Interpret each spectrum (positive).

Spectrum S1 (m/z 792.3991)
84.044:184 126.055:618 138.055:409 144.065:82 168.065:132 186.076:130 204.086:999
Fragments with one fitting formula: 168.065 C8H10NO3+, 144.065 C6H10NO3+, 138.055 C7H8NO2+, 126.055 C6H8NO2+, 84.044 C4H6NO+. Commonly read as 84.044 (glutamate or glutamine fragment), though other structures fit. RT = 357 s

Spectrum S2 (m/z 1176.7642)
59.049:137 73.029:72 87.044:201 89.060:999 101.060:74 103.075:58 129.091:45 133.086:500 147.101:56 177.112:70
Fragments with one fitting formula: 147.101 C7H15O3+, 133.086 C6H13O3+, 103.075 C5H11O2+, 101.060 C5H9O2+, 89.060 C4H9O2+, 87.044 C4H7O2+, 73.029 C3H5O2+, 59.049 C3H7O+. Commonly read as 133.086 (polyethylene glycol unit), 89.060 (polyethylene glycol unit), though other structures fit. RT = 357 s

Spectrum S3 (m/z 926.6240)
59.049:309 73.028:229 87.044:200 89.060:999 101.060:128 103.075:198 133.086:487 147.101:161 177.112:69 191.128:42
Fragments with one fitting formula: 147.101 C7H15O3+, 133.086 C6H13O3+, 103.075 C5H11O2+, 101.060 C5H9O2+, 89.060 C4H9O2+, 87.044 C4H7O2+, 73.028 C3H5O2+, 59.049 C3H7O+. Commonly read as 133.086 (polyethylene glycol unit), 89.060 (polyethylene glycol unit), though other structures fit. RT = 360 s

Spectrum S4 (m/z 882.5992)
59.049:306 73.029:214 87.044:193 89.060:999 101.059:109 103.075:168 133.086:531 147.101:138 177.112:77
Fragments with one fitting formula: 147.101 C7H15O3+, 133.086 C6H13O3+, 103.075 C5H11O2+, 101.059 C5H9O2+, 89.060 C4H9O2+, 87.044 C4H7O2+, 73.029 C3H5O2+, 59.049 C3H7O+. Commonly read as 133.086 (polyethylene glycol unit), 89.060 (polyethylene glycol unit), though other structures fit. RT = 360 s

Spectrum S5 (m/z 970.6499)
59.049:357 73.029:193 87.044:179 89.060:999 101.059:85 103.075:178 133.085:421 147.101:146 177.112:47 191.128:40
Fragments with one fitting formula: 147.101 C7H15O3+, 133.085 C6H13O3+, 103.075 C5H11O2+, 101.059 C5H9O2+, 89.060 C4H9O2+, 87.044 C4H7O2+, 73.029 C3H5O2+, 59.049 C3H7O+. Commonly read as 133.085 (polyethylene glycol unit), 89.060 (polyethylene glycol unit), though other structures fit. RT = 361 s

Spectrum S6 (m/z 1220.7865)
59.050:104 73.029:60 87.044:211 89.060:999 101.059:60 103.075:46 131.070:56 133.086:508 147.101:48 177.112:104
Fragments with one fitting formula: 133.086 C6H13O3+, 131.070 C6H11O3+, 101.059 C5H9O2+, 89.060 C4H9O2+, 87.044 C4H7O2+, 73.029 C3H5O2+. Commonly read as 133.086 (polyethylene glycol unit), 89.060 (polyethylene glycol unit), though other structures fit. RT = 361 s

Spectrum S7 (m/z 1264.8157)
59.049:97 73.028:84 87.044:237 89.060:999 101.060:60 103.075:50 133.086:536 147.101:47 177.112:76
Fragments with one fitting formula: 133.086 C6H13O3+, 101.060 C5H9O2+, 89.060 C4H9O2+, 87.044 C4H7O2+, 73.028 C3H5O2+, 59.049 C3H7O+. Commonly read as 133.086 (polyethylene glycol unit), 89.060 (polyethylene glycol unit), though other structures fit. RT = 362 s

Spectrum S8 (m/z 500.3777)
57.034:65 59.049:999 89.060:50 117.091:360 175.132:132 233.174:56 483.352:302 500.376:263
[M+NH4]+ of C24H50O9, probably PPG (8), CC(O)COC(C)COC(C)COC(C)COC(C)COC(C)COC(C)COC(C)CO. Likely class: Organooxygen compounds. (p = 0.71). RT = 363 s.
Possible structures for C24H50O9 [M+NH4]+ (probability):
- PPG (8), CC(O)COC(C)COC(C)COC(C)COC(C)COC(C)COC(C)COC(C)CO: 71%
- CC(O)COC(C)COC(C)COC(C)COCC(C)OCC(C)OCC(C)OCC(C)O: 6%
- other: 23%
Annotated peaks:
- 57.034 = C3H5O+
- 59.049 = C3H7O+
- 89.060 = C4H9O2+ (*COC(C)CO)
- 117.091 = C6H13O2+
- 175.132 = C9H19O3+
- 233.174 = C12H25O4+
- 483.352 = C24H51O9+
- 500.376 = C24H54NO9+ precursor

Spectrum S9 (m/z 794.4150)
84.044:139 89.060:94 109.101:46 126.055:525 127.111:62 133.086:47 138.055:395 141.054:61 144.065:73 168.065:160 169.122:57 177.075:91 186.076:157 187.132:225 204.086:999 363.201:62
Tentative composition C37H64NO17+. Likely class: Organooxygen compounds. (p = 0.70). RT = 368 s.
Annotated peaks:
- 84.044 = C4H6NO+
- 89.060 = C4H9O2+
- 109.101 = C8H13+
- 126.055 = C6H8NO2+
- 127.111 = C8H15O+
- 133.086 = C6H13O3+
- 138.055 = C7H8NO2+
- 141.054 = C7H9O3+
- 144.065 = C6H10NO3+
- 168.065 = C8H10NO3+
- 169.122 = C10H17O2+
- 177.075 = C7H13O5+
- 186.076 = C8H12NO4+
- 187.132 = C10H19O3+
- 204.086 = C8H14NO5+
- 363.201 = C17H31O8+

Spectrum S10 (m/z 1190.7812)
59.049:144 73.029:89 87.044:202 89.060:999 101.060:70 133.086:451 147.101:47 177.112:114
Fragments with one fitting formula: 133.086 C6H13O3+, 101.060 C5H9O2+, 89.060 C4H9O2+, 87.044 C4H7O2+, 73.029 C3H5O2+, 59.049 C3H7O+. Commonly read as 133.086 (polyethylene glycol unit), 89.060 (polyethylene glycol unit), though other structures fit. RT = 375 s

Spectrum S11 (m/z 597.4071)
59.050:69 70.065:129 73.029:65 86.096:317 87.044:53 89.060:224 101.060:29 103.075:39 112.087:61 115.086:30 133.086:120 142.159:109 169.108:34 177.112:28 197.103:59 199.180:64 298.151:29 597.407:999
Fragments with one fitting formula: 169.108 C7H13N4O+, 142.159 C9H20N+, 133.086 C6H13O3+, 115.086 C5H11N2O+, 112.087 C5H10N3+, 103.075 C5H11O2+, 101.060 C5H9O2+, 89.060 C4H9O2+, 87.044 C4H7O2+, 86.096 C5H12N+, 73.029 C3H5O2+, 70.065 C4H8N+, 59.050 C3H7O+. Commonly read as 133.086 (polyethylene glycol unit), 89.060 (polyethylene glycol unit), 86.096 (leucine or isoleucine immonium), though other structures fit. RT = 409 s

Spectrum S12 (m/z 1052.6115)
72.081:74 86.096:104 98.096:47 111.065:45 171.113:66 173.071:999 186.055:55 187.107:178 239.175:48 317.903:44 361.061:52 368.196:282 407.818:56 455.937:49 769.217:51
Fragments with one fitting formula: 86.096 C5H12N+, 72.081 C4H10N+. RT = 429 s

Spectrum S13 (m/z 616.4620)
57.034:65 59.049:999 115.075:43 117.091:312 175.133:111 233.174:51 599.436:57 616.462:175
[M+NH4]+ of C30H62O11, probably PPG (10), CC(O)COC(C)COC(C)COC(C)COC(C)COC(C)COC(C)COC(C)COC(C)COC(C)CO. Likely class: Organooxygen compounds. (p = 0.81). RT = 433 s.
Possible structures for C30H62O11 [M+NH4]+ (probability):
- PPG (10), CC(O)COC(C)COC(C)COC(C)COC(C)COC(C)COC(C)COC(C)COC(C)COC(C)CO: 81%
- CC(O)COC(C)COC(C)COC(C)COC(C)COCC(C)OCC(C)OCC(C)OCC(C)OCC(C)O: 6%
- other: 13%
Annotated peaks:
- 57.034 = C3H5O+
- 59.049 = C3H7O+
- 115.075 = C6H11O2+
- 117.091 = C6H13O2+
- 175.133 = C9H19O3+
- 233.174 = C12H25O4+
- 599.436 = C30H63O11+
- 616.462 = C30H66NO11+ precursor

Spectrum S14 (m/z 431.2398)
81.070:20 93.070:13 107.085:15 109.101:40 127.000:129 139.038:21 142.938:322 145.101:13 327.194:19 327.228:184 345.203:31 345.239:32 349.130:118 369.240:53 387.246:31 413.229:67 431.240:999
Tentative composition C23H36NaO6+. (p = 0.58). RT = 441 s.
Annotated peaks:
- 81.070 = C6H9+
- 93.070 = C7H9+
- 107.085 = C8H11+
- 109.101 = C8H13+
- 127.000 = C3H4NaO4+
- 139.038 = C7H7O3+
- 145.101 = C11H13+
- 327.194 = C21H27O3+
- 327.228 = C20H32NaO2+
- 345.203 = C19H30NaO4+
- 345.239 = C20H34NaO3+
- 369.240 = C22H34NaO3+
- 413.229 = C23H34NaO5+
- 431.240 = C23H36NaO6+ precursor

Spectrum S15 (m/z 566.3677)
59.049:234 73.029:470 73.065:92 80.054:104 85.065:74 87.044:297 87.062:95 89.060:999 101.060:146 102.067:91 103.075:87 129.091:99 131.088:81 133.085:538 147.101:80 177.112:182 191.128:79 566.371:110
Formula candidates: C31H52NO8+ (82% of fragment height). If C31H52NO8+: peaks explained: 191.128 C9H19O4+, 147.101 C7H15O3+, 129.091 C7H13O2+, 103.075 C5H11O2+, 101.060 C5H9O2+, 87.044 C4H7O2+, 85.065 C5H9O+, 73.065 C4H9O+, 73.029 C3H5O2+, 59.049 C3H7O+. RT = 456 s

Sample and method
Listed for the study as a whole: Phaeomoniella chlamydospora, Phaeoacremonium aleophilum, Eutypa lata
MS platform: Q Exactive
Material: fungal culture extract
Project: Fungal Siderophores
